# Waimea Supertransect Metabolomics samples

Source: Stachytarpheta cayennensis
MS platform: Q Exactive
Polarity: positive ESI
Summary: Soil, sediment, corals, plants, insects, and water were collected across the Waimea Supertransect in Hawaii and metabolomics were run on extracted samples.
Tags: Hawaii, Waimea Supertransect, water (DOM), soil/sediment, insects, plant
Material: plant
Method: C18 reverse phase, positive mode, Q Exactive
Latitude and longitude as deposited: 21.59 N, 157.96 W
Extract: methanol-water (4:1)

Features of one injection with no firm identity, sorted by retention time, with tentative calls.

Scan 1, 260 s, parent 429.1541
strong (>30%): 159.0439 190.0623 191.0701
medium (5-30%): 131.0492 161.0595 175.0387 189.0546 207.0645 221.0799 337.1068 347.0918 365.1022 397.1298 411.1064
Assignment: Ion C23H25O8+, likely [M+H]+ of C23H24O8; structure open.
Chance of each structure for C23H24O8 [M+H]+: COC(=O)C=Cc1ccc(OCOc2ccc(C=CC(=O)OC)cc2OC)c(OC)c1 0.18; COC(=O)C=Cc1cc(OC)c2c(c1)C(C(=O)OC)C(c1ccc(OC)c(OC)c1)O2 0.07; something else 0.75
Peak formulas, by exact mass: 365.1022 C21H17O6+ loss of C2H8O2; 347.0918 C21H15O5+ loss of C2H10O3; 337.1068 C20H17O5+ loss of C3H8O3; 207.0645 C11H11O4+; 191.0701 C11H11O3+; 190.0623 C11H10O3+•; 189.0546 C11H9O3+; 175.0387 C10H7O3+; 161.0595 C10H9O2+; 159.0439 C10H7O2+; 131.0492 C9H7O+

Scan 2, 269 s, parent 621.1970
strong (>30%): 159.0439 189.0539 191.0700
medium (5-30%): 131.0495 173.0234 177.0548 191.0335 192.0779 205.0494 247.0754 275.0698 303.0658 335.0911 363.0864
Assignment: Ion formula probably C33H33O12+. This ion alone may not settle the call.
Peak formulas, by exact mass: 363.0864 C21H15O6+; 335.0911 C20H15O5+; 303.0658 C19H11O4+; 275.0698 C18H11O3+; 247.0754 C17H11O2+; 205.0494 C11H9O4+; 192.0779 C11H12O3+•; 191.0700 C11H11O3+; 191.0335 C10H7O4+; 189.0539 C11H9O3+; 177.0548 C10H9O3+; 159.0439 C10H7O2+; 131.0495 C9H7O+

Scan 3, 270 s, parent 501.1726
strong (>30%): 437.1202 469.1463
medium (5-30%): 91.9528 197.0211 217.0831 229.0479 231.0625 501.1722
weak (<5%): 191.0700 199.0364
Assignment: Ion C24H30NaO10+, likely [M+Na]+ of C24H30O10; structure open.
Peak formulas, by exact mass: 501.1722 C24H30NaO10+ precursor; 469.1463 C23H26NaO9+ loss of CH4O; 231.0625 C11H12NaO4+; 229.0479 C11H10NaO4+; 217.0831 C11H14NaO3+; 199.0364 C10H8NaO3+; 197.0211 C10H6NaO3+; 191.0700 C11H11O3+

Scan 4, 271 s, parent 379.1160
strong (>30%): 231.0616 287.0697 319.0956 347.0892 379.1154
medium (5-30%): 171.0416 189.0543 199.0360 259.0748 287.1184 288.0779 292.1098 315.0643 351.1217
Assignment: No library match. Formula: undetermined. Neutral losses: CH4O to 347.0892, C2H4O2 to 319.0956.

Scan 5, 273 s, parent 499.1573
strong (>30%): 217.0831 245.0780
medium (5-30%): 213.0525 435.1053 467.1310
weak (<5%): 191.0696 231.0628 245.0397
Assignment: Ion formula probably C24H28NaO10+.
Peak formulas, by exact mass: 467.1310 C23H24NaO9+ loss of CH4O; 245.0780 C12H14NaO4+; 231.0628 C11H12NaO4+; 217.0831 C11H14NaO3+; 213.0525 C11H10NaO3+; 191.0696 C11H11O3+

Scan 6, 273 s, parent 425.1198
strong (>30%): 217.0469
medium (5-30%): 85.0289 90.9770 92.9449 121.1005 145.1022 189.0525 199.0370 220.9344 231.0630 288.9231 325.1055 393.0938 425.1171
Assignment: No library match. Ranked ion formulas (unconfirmed): C16H26O11P+ (65% of fragment height); C21H22NaO8+ (65% of fragment height). By mass alone: 85.0289 C4H5O2+.

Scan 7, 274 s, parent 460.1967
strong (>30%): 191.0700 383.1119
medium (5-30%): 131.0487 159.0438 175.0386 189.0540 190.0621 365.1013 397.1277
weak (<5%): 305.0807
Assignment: Ion C24H30NO8+, likely [M+NH4]+ of C24H26O8; structure open. A better scan would help confirm this.
Peak formulas, by exact mass: 397.1277 C22H21O7+ loss of C2H9NO; 383.1119 C21H19O7+ loss of C3H11NO; 365.1013 C21H17O6+ loss of C3H13NO2; 191.0700 C11H11O3+; 189.0540 C11H9O3+; 175.0386 C10H7O3+; 159.0438 C10H7O2+; 131.0487 C9H7O+

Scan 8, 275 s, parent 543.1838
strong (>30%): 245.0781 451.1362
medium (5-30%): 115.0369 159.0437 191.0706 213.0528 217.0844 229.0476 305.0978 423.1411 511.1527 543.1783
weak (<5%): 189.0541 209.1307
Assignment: Ion C26H32NaO11+, likely [M+Na]+ of C26H32O11; structure open.
Peak formulas, by exact mass: 543.1783 C26H32NaO11+ precursor; 451.1362 C23H24NaO8+ loss of C3H8O3; 423.1411 C22H24NaO7+; 245.0781 C12H14NaO4+; 229.0476 C11H10NaO4+; 217.0844 C11H14NaO3+; 213.0528 C11H10NaO3+; 191.0706 C11H11O3+; 189.0541 C11H9O3+; 159.0437 C10H7O2+; 115.0369 C3H8NaO3+

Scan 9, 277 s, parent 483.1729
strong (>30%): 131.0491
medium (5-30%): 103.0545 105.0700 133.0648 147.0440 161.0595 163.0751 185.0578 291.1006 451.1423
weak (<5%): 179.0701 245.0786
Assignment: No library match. Formula: undetermined. By mass alone: 105.0700 C8H9+, 103.0545 C8H7+.

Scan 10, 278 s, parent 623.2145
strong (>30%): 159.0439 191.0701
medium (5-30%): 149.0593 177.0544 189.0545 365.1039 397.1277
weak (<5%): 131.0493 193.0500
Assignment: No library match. Ranked ion formulas (unconfirmed): C37H32N2NaO6+ (90% of fragment height).

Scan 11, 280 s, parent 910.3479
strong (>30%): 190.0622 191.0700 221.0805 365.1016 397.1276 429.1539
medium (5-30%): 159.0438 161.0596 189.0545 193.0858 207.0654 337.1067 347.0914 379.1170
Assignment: Ion formula probably C46H56NO18+. This ion alone may not settle the call.
Peak formulas, by exact mass: 429.1539 C23H25O8+; 397.1276 C22H21O7+; 379.1170 C22H19O6+; 365.1016 C21H17O6+; 347.0914 C21H15O5+; 337.1067 C20H17O5+; 221.0805 C12H13O4+; 207.0654 C11H11O4+; 193.0858 C11H13O3+; 191.0700 C11H11O3+; 190.0622 C11H10O3+•; 189.0545 C11H9O3+; 161.0596 C10H9O2+; 159.0438 C10H7O2+

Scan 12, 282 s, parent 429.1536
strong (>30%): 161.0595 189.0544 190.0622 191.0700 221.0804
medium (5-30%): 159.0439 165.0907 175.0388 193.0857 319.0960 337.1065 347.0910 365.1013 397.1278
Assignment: Ion C23H25O8+, likely [M+H]+ of C23H24O8; structure open.
Chance of each structure for C23H24O8 [M+H]+: COC(=O)C=Cc1ccc(OCOc2ccc(C=CC(=O)OC)cc2OC)c(OC)c1 0.18; COC(=O)C=Cc1cc(OC)c2c(c1)C(C(=O)OC)C(c1ccc(OC)c(OC)c1)O2 0.07; something else 0.75
Peak formulas, by exact mass: 397.1278 C22H21O7+ loss of CH4O; 365.1013 C21H17O6+ loss of C2H8O2; 347.0910 C21H15O5+ loss of C2H10O3; 337.1065 C20H17O5+ loss of C3H8O3; 319.0960 C20H15O4+; 221.0804 C12H13O4+; 193.0857 C11H13O3+; 191.0700 C11H11O3+; 190.0622 C11H10O3+•; 189.0544 C11H9O3+; 175.0388 C10H7O3+; 165.0907 C10H13O2+; 161.0595 C10H9O2+; 159.0439 C10H7O2+

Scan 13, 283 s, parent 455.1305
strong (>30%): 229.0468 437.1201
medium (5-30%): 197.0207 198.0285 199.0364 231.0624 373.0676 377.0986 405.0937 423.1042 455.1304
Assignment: Ion formula probably C22H24NaO9+.
Peak formulas, by exact mass: 455.1304 C22H24NaO9+ precursor; 437.1201 C22H22NaO8+ loss of H2O; 423.1042 C21H20NaO8+ loss of CH4O; 377.0986 C20H18NaO6+ loss of C2H6O3; 231.0624 C11H12NaO4+; 229.0468 C11H10NaO4+; 199.0364 C10H8NaO3+; 198.0285 C10H7NaO3+•; 197.0207 C10H6NaO3+

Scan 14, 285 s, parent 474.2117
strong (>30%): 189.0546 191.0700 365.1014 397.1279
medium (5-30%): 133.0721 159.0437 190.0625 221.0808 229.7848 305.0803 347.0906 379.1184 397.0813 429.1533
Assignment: [M+NH4]+ of C25H28O8; a weak lead is CCOC(=O)C=Cc1ccc(OCOc2ccc(C=CC(=O)OCC)cc2OC)c(OC)c1 or something close to it.
Peak formulas, by exact mass: 429.1533 C23H25O8+ loss of C2H7N; 397.1279 C22H21O7+ loss of C3H11NO; 379.1184 C22H19O6+ loss of C3H13NO2; 221.0808 C12H13O4+; 191.0700 C11H11O3+; 189.0546 C11H9O3+; 159.0437 C10H7O2+

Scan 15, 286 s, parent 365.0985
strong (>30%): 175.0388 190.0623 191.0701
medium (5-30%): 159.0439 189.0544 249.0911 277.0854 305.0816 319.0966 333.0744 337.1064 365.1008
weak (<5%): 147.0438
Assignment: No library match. Ranked ion formulas (unconfirmed): C19H18NaO6+ (84% of fragment height).
